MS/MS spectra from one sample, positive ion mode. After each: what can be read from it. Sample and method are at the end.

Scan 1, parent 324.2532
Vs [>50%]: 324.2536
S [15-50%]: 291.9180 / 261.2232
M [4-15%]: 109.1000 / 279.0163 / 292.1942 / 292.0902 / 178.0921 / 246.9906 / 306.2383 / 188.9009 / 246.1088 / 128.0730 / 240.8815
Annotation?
Best ion formula, uncertain: C17H35NNaO3+. This ion alone may not settle the call. Elutes at 905 s.

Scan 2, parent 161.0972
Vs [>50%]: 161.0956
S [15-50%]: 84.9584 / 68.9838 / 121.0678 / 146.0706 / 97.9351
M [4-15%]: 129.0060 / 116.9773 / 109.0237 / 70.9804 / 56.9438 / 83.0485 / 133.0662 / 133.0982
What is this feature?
Best ion formula, uncertain: C11H13O+. This scan alone may not settle the call. Much of the strong signal is not assigned to this ion. Elutes at 906 s.

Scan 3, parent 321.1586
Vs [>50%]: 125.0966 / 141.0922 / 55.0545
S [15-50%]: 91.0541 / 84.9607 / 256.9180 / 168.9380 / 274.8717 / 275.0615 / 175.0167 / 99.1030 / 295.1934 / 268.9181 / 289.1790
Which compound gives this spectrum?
Unassigned. Elutes at 908 s.

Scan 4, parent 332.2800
Vs [>50%]: 119.0858 [C9H11+]
S [15-50%]: 135.1170 [C10H15+ loss of C8H23NO4] / 212.2377 [C14H30N+ loss of C4H8O4] / 109.1005 [C8H13+]
M [4-15%]: 59.0486 [C3H7O+] / 153.1272 [C10H17O+ loss of C8H21NO3] / 58.0647 / 191.1799 / 93.0714 / 275.0099 / 180.9418 / 73.0252 / 83.0864 [C6H11+] / 223.0635
What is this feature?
Best ion formula, uncertain: C18H38NO4+. The call may need more than this one scan. Elutes at 909 s.

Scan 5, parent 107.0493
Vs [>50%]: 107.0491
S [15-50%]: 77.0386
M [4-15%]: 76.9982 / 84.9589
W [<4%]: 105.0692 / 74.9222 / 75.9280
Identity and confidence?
Best ion formula, uncertain: C7H7O+. Elutes at 913 s.

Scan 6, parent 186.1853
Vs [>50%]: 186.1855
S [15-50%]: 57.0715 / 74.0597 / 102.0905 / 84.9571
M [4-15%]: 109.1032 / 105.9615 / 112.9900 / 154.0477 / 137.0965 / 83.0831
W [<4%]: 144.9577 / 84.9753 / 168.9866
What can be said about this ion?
Ion formula C11H24NO+; adduct and structure open. This scan alone may not settle the call. Elutes at 914 s.

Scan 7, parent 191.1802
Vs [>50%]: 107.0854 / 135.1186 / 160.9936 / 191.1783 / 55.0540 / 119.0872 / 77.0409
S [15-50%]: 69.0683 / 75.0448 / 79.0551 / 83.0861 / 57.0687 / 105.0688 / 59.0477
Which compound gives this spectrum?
Unassigned. Elutes at 915 s.

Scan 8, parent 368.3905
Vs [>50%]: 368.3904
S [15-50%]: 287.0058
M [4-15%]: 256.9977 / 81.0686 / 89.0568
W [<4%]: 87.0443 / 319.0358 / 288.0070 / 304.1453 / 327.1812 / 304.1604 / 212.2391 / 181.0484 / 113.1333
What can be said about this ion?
Unassigned. Elutes at 918 s.

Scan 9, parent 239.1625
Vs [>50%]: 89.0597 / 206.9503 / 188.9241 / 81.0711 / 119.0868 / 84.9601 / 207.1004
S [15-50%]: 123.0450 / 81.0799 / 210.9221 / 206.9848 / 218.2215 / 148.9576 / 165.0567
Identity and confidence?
Unassigned. Elutes at 921 s.

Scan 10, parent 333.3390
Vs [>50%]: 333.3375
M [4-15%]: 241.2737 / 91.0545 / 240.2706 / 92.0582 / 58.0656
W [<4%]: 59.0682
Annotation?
Not annotated. Elutes at 922 s.

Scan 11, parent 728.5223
Vs [>50%]: 728.5207 [precursor] / 669.4480 [C35H67NaO8P+ loss of C3H9N]
S [15-50%]: 545.4545 [C33H62NaO4+ loss of C5H14NO4P] / 146.9809 / 86.0968 [C5H12N+] / 523.4771 [C36H61NO+•]
M [4-15%]: 303.0144 / 292.3041 / 72.0779 / 249.1833 [C14H26NaO2+] / 625.8522 / 472.2762 / 81.0706 [C6H9+] / 57.0689
What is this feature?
Likely formula C38H76NO8P ([M+Na]+, ion C38H76NNaO8P+). Likely class: Glycerophospholipids. Elutes at 927 s.

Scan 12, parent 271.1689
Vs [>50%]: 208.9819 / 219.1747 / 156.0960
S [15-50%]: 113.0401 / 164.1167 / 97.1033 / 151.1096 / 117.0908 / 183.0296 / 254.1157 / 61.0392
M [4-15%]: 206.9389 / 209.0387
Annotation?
Best ion formula, uncertain: C16H24NaO2+. This ion alone may not settle the call. Much of the strong signal is not assigned to this ion. Elutes at 929 s.

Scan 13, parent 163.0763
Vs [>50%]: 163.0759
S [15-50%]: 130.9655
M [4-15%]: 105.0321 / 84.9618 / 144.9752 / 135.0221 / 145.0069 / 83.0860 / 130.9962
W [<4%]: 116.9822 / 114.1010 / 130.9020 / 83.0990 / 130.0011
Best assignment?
Ion formula C10H11O2+; adduct and structure open. This scan alone may not settle the call. Elutes at 929 s.

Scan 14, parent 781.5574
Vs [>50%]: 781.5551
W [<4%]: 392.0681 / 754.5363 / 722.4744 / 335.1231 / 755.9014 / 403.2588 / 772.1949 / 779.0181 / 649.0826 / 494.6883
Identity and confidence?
Best ion formula, uncertain: C42H80NNaO8P+. The selected precursor is its M+1 isotope peak. Elutes at 932 s.

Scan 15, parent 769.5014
Vs [>50%]: 195.0032 [C3H9NaO6P+]
S [15-50%]: 769.4955 [precursor] / 597.4819
M [4-15%]: 575.5037 / 86.0985 / 146.9826 [C2H5NaO4P+] / 177.1104 / 510.4630 / 505.2451 / 87.0425 / 89.0584 / 525.3253 / 155.0973 / 628.5305
Which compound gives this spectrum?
Best ion formula, uncertain: C40H75NaO10P+. Elutes at 934 s.

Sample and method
Organism or sample type: Mus musculus
Instrument: 6545 Q-TOF LC/MS
Preparation in this study: BALF extracted with chloroform-methanol-water (1:3:1); Agilent 6545 Q-TOF, Poroshell 120 SB-C18 reversed-phase column, positive ESI mode, MS1 threshold 1E4, MS2 1E3.
Treatment: ARDS, LPS
Material: bronchoalveolar lavage fluid
Health: ARDS
Latitude and longitude as deposited: 40.00 N, 83.02 W
Extract: chloroform-methanol-water (1:3:1)
Data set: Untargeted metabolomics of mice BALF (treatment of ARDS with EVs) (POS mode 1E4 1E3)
